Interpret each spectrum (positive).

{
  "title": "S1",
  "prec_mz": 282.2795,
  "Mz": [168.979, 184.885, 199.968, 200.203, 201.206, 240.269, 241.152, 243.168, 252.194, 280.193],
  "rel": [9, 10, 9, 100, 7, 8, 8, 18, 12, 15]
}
Ion formula C18H36NO+; adduct and structure open. A better scan would help confirm this. Some main peaks are unassigned, so the spectrum may be mixed. Observed at 472 s.

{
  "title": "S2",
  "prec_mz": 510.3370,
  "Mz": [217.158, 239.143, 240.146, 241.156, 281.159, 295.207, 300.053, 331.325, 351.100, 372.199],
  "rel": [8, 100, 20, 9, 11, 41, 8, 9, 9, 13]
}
C35H44NO2+; most likely C35H40O2 as [M+NH4]+. No structure assigned. A better scan would help confirm this. (p = 0.70). Observed at 498 s.
Assigned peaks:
  295.207 C21H27O+
  239.143 C17H19O+
  217.158 C15H21O+

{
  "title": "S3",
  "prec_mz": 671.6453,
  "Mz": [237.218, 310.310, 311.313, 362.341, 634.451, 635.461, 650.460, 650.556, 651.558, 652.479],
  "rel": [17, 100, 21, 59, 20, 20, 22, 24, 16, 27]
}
Ion formula probably C44H83N2O2+. This ion alone may not settle the call. Some main peaks are unassigned, so the spectrum may be mixed. Observed at 530 s.

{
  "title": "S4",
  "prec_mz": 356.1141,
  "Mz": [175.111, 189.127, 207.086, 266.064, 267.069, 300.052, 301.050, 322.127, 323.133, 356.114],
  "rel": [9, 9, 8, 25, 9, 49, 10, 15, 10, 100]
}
C20H22NOS2+; most likely C20H21NOS2 as [M+H]+. No structure assigned. (p = 0.85). Observed at 463 s.
Assigned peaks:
  356.114 precursor
  323.133 C20H21NOS+•
  322.127 C20H20NOS+ (H2S lost)
  300.052 C16H14NOS2+ (C4H8 lost)
  266.064 C16H12NOS+ (C4H10S lost)
  189.127 C13H17O+
  175.111 C12H15O+

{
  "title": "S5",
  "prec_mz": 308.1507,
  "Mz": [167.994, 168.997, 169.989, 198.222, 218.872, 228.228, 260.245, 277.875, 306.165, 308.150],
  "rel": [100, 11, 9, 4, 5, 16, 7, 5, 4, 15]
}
Ion formula probably C17H26NS2+. A better scan would help confirm this. (p = 0.68). Observed at 548 s.
Possible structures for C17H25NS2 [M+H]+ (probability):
  2-decylsulfanyl-1,3-benzothiazole, CCCCCCCCCCSc1nc2ccccc2s1, p=24%
  none of these, p=76%
Assigned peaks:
  308.150 precursor
  167.994 C7H6NS2+

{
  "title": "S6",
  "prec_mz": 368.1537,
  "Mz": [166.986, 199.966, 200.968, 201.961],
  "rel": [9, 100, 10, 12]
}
Ion formula probably C19H30NS3+. Some main peaks are unassigned, so the spectrum may be mixed. Observed at 571 s.

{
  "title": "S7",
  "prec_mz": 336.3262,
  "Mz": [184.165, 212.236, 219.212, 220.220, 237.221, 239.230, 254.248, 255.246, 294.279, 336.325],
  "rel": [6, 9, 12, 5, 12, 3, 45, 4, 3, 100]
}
Ion formula C22H42NO+; adduct and structure open. A better scan would help confirm this. (p = 0.91). Observed at 518 s.
Assigned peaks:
  336.325 precursor
  294.279 C19H36NO+ (C3H6 lost)
  254.248 C16H32NO+ (C6H10 lost)
  237.221 C16H29O+ (C6H13N lost)
  212.236 C14H30N+

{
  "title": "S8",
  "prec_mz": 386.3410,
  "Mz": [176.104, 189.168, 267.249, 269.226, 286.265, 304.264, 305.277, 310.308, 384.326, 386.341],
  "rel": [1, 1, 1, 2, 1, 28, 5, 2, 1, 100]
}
Ion formula probably C26H44NO+. (p = 0.81). Observed at 541 s.
Possible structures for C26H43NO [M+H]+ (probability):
  C=C1CCC2C(CC)(CCC3C(C)(C(=O)NC4CCCCC4)CCCC23C)C1, p=10%
  C=CC1(C)CCC2C(CCC3C(C)(C(=O)NC4CCCCC4)CCCC23C)C1, p=4%
  none of these, p=86%
Assigned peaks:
  386.341 precursor
  304.264 C20H34NO+ (C6H10 lost)
  269.226 C20H29+

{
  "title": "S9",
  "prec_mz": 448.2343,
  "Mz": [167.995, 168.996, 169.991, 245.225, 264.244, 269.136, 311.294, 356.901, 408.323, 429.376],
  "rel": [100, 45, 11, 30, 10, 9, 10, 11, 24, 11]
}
Ion formula probably C25H38NO2S2+. A better scan would help confirm this. Observed at 541 s.

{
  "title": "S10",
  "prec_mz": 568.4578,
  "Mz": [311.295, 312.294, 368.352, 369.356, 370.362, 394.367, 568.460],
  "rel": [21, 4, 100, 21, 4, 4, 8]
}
C33H62NO6+; most likely C33H61NO6 as [M+H]+. No structure assigned. (p = 0.84). Observed at 487 s.
Possible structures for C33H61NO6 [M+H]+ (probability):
  CCCCCCCCCCCCCCCCCC(=O)OCCN1C(C)(C)CC(OC(=O)CCC(=O)O)CC1(C)C (in silico), p=21%
  none of these, p=79%
Assigned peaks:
  568.460 precursor
  394.367 C25H48NO2+
  368.352 C23H46NO2+
  311.295 C20H39O2+

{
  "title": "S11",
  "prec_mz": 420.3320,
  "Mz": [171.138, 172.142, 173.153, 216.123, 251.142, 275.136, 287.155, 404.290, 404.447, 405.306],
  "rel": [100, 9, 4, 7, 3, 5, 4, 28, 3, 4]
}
Ion formula probably C22H46NO6+. A better scan would help confirm this. (p = 0.72). Observed at 494 s.
Assigned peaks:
  216.123 C10H18NO4+
  173.153 C10H21O2+
  171.138 C10H19O2+

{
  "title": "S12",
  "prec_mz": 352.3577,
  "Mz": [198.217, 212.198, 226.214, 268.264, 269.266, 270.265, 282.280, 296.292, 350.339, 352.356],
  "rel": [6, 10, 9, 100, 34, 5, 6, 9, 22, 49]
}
Tentatively amylamine-C18:1, CCCCCCCCC=CCCCCCCCC(=O)NCCCCC or a related isomer (C23H45NO, [M+H]+). A better scan would help confirm this. (p = 0.54). Observed at 550 s.
Assigned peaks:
  352.356 precursor
  282.280 C18H36NO+ (C5H10 lost)
  268.264 C17H34NO+ (C6H12 lost)

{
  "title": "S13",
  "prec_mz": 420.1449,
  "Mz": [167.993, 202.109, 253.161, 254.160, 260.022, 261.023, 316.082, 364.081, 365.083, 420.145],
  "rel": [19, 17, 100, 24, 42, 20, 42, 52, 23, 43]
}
Ion formula probably C25H26NOS2+. A better scan would help confirm this. Some main peaks are unassigned, so the spectrum may be mixed. Observed at 510 s.

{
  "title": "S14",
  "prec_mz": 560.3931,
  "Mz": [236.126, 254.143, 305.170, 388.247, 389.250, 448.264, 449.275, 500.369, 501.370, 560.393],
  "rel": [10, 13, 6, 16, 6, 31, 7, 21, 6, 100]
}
Ion formula probably C31H55NNaO6+. A better scan would help confirm this. Observed at 555 s.

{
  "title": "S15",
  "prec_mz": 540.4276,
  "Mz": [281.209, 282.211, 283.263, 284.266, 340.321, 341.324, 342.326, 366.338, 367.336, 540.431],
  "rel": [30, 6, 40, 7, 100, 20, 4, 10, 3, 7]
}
C31H58NO6+; most likely C31H57NO6 as [M+H]+. No structure assigned. (p = 0.79). Observed at 449 s.
Possible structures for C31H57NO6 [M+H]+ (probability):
  CCCCCCCCCCCCCCCC(=O)OCCN1C(C)(C)CC(OC(=O)CCC(=O)O)CC1(C)C (in silico), p=23%
  none of these, p=77%
Assigned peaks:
  540.431 precursor
  340.321 C21H42NO2+
  283.263 C18H35O2+

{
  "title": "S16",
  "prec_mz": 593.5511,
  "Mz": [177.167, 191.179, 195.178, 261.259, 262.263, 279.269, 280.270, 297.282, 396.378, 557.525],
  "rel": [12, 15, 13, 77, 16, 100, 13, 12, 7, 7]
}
Ion formula C38H73O4+; adduct and structure open. A better scan would help confirm this. Observed at 536 s.

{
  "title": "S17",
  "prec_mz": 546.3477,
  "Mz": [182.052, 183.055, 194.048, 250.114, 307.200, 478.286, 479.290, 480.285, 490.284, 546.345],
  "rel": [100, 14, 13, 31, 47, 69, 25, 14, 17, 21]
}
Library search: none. No confident formula. Losses from the precursor: C4H8 to 490.284, C5H8 to 478.286. Observed at 470 s.

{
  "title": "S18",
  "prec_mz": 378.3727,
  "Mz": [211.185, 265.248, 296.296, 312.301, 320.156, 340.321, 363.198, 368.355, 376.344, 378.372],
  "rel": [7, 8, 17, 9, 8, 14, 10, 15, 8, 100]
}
Ion formula probably C25H48NO+. Observed at 574 s.

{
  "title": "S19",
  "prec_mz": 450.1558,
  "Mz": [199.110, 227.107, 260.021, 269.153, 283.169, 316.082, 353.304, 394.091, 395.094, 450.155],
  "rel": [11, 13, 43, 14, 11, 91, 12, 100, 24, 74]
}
Ion formula probably C26H28NO2S2+. (p = 0.71). Observed at 456 s.
Assigned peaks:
  450.155 precursor
  394.091 C22H20NO2S2+ (C4H8 lost)
  316.082 C17H18NOS2+
  283.169 C19H23O2+
  269.153 C18H21O2+
  260.021 C13H10NOS2+
  227.107 C15H15O2+

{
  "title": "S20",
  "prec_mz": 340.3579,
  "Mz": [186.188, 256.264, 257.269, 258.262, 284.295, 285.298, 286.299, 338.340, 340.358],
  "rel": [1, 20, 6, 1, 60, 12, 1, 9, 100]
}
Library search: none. Tentative formulas, best first: C22H46NO+ (score 0.79, explains 47%). The first would be C22H45NO as [M+H]+. Under C22H46NO+: peaks explained: 284.295 C18H38NO+, 256.264 C16H34NO+. Losses from the precursor: C4H8 to 284.295. Observed at 564 s.

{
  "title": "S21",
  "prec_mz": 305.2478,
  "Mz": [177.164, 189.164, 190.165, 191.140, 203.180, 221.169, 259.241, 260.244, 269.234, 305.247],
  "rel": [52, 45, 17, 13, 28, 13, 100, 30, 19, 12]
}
Ion formula probably C20H33O2+. A better scan would help confirm this. (p = 0.85). Observed at 484 s.
Possible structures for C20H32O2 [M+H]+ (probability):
  8(14)-Abietenic acid, CC(C)C1C=C2CCC3C(C)(C(=O)O)CCCC3(C)C2CC1, p=8%
  CCC1(C)CCC2(C)C(CCC3C4(C)CCCC32OC4=O)C1, p=7%
  CCC1(C)C=C2CCC3C(C)(C(=O)O)CCCC3(C)C2CC1, p=6%
  none of these, p=79%
Assigned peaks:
  305.247 precursor
  259.241 C19H31+ (CH2O2 lost)
  203.180 C15H23+
  189.164 C14H21+
  177.164 C13H21+

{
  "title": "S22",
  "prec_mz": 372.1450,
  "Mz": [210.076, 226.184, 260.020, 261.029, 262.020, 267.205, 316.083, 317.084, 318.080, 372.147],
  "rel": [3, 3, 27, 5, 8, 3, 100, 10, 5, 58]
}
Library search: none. No confident formula. Losses from the precursor: C4H8 to 316.083. Observed at 497 s.

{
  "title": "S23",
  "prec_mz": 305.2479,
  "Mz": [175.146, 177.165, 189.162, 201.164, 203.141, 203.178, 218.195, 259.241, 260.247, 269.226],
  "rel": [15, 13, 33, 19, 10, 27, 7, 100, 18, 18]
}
Ion formula probably C20H33O2+. A better scan would help confirm this. (p = 0.85). Observed at 485 s.
Possible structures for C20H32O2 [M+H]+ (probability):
  8(14)-Abietenic acid, CC(C)C1C=C2CCC3C(C)(C(=O)O)CCCC3(C)C2CC1, p=8%
  CCC1(C)CCC2(C)C(CCC3C4(C)CCCC32OC4=O)C1, p=7%
  CCC1(C)C=C2CCC3C(C)(C(=O)O)CCCC3(C)C2CC1, p=6%
  none of these, p=79%
Assigned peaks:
  269.226 C20H29+ (2 H2O lost)
  259.241 C19H31+ (CH2O2 lost)
  201.164 C15H21+
  177.165 C13H21+

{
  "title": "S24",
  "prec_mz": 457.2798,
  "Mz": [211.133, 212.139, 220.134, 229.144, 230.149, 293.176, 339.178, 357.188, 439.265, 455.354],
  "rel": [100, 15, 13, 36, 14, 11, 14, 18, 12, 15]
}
Ion formula probably C24H41O8+. (p = 0.59). Observed at 519 s.
Assigned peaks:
  293.176 C17H25O4+
  229.144 C12H21O4+
  211.133 C12H19O3+

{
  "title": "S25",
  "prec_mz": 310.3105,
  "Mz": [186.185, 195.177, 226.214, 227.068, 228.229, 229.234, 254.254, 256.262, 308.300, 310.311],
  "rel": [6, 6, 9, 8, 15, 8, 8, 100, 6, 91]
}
Ion formula probably C20H40NO+. (p = 0.68). Observed at 530 s.
Assigned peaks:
  310.311 precursor
  256.262 C16H34NO+ (C4H6 lost)
  186.185 C11H24NO+

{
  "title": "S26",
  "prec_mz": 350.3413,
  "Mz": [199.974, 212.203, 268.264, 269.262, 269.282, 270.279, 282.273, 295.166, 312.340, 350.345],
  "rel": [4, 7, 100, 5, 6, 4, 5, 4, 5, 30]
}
Ion formula probably C23H44NO+. (p = 0.54). Observed at 552 s.
Assigned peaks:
  350.345 precursor
  270.279 C17H36NO+ (C6H8 lost)
  268.264 C17H34NO+ (C6H10 lost)

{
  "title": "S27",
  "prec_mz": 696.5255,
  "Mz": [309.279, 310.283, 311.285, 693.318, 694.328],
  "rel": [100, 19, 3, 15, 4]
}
[M+NH4]+ of C36H70O11; probably CCCCCCCCC=CCCCCCCCC(=O)OCCOCCOCCOCCOCCOCCOCCOCCOCCO or a near isomer. (p = 0.75). Observed at 511 s.
Possible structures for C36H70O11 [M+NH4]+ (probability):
  CCCCCCCCC=CCCCCCCCC(=O)OCCOCCOCCOCCOCCOCCOCCOCCOCCO, p=75%
  none of these, p=25%
Assigned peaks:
  309.279 C20H37O2+

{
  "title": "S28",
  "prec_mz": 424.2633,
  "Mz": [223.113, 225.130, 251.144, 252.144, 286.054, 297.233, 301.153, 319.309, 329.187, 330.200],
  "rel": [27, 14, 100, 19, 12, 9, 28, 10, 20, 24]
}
Ion formula C30H34NO+; adduct and structure open. A better scan would help confirm this. Observed at 488 s.

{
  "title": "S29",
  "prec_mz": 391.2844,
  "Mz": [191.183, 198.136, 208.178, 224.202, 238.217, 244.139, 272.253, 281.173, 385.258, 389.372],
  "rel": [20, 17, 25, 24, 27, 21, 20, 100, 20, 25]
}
Ion formula probably C24H39O4+. A better scan would help confirm this. Some main peaks are unassigned, so the spectrum may be mixed. Observed at 558 s.

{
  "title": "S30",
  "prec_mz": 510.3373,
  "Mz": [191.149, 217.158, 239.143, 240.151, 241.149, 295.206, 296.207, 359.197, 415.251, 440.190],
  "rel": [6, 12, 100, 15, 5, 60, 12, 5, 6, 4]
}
C35H44NO2+; most likely C35H40O2 as [M+NH4]+. No structure assigned. (p = 0.72). Observed at 497 s.
Assigned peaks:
  295.206 C21H27O+
  240.151 C17H20O+•
  239.143 C17H19O+
  217.158 C15H21O+

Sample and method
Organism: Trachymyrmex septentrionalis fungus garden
Instrument: maXis
Method: C18 reversed phase, ESI, maXis Q-TOF
Material: fungus garden
Extract: dichloromethane/methanol
Project: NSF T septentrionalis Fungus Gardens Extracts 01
